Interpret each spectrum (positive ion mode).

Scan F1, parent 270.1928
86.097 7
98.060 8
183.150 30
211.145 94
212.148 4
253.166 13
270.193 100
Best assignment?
Tentatively cyclo(L-Leu-Arg), CC(C)CC1NC(=O)C(CCCNC(=N)N)NC1=O or a related isomer (C12H23N5O2, [M+H]+). RT 37 s.
Fragment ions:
- 86.097 C5H12N+ (loss of C7H12N4O2)
- 98.060 C5H8NO+ (loss of C7H16N4O)
- 183.150 C10H19N2O+ (loss of C2H5N3O)
- 211.145 C11H19N2O2+ (loss of CH5N3)
- 253.166 C12H21N4O2+ (loss of NH3)
- 270.193 C12H24N5O2+ precursor
Chance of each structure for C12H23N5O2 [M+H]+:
- cyclo(L-Leu-Arg), CC(C)CC1NC(=O)C(CCCNC(=N)N)NC1=O, p=0.36
- CCC(C)C1NC(=O)C(CCCNC(=N)N)NC1=O (in silico), p=0.08
- other, p=0.56

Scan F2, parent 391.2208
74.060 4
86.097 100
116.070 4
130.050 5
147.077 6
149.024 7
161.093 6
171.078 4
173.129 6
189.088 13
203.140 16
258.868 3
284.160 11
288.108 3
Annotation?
Ion formula probably C16H31N4O7+. A better scan would help confirm this. RT 37 s.
Fragment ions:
- 86.097 C5H12N+
- 130.050 C5H8NO3+
- 147.077 C5H11N2O3+
- 149.024 C8H5O3+
- 161.093 C6H13N2O3+
- 173.129 C8H17N2O2+
- 189.088 C7H13N2O4+
- 203.140 C9H19N2O3+ (loss of C7H12N2O4)
- 284.160 C13H22N3O4+ (loss of C3H9NO3)

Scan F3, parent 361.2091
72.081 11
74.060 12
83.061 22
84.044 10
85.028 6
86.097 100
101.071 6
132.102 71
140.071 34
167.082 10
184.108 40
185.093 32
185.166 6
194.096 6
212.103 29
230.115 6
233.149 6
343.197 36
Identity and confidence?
Tentatively Gln-Thr-Leu, CC(C)CC(NC(=O)C(NC(=O)C(N)CCC(N)=O)C(C)O)C(=O)O or a related isomer (C15H28N4O6, [M+H]+). RT 44 s.
Fragment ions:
- 72.081 C4H10N+
- 74.060 C3H8NO+
- 83.061 C4H7N2+
- 84.044 C4H6NO+
- 85.028 C4H5O2+
- 86.097 C5H12N+
- 101.071 C4H9N2O+
- 132.102 C6H14NO2+
- 140.071 C7H10NO2+
- 167.082 C8H11N2O2+ (loss of C7H18N2O4)
- 184.108 C8H14N3O2+ (loss of C7H15NO4)
- 185.093 C8H13N2O3+ (loss of C7H16N2O3)
- 185.166 C10H21N2O+ (loss of C5H8N2O5)
- 194.096 C14H12N+ (loss of CH17N3O6)
- 212.103 C9H14N3O3+ (loss of C6H15NO3)
- 233.149 C10H21N2O4+ (loss of C5H8N2O2)
- 343.197 C15H27N4O5+ (loss of H2O)
Chance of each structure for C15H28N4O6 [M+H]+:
- Gln-Thr-Leu, CC(C)CC(NC(=O)C(NC(=O)C(N)CCC(N)=O)C(C)O)C(=O)O, p=0.30
- Gln-Thr-Ile, CCC(C)C(NC(=O)C(NC(=O)C(N)CCC(N)=O)C(C)O)C(=O)O, p=0.11
- other, p=0.59

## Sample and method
Sample origin: Mus musculus
Acquired on: Q Exactive
Method: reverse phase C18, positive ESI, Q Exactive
Material: stomach
Extract: methanol-water (1:1)
Study: ABX 3D Mouse Plates 1-16
Keywords: 3DMouse
Repository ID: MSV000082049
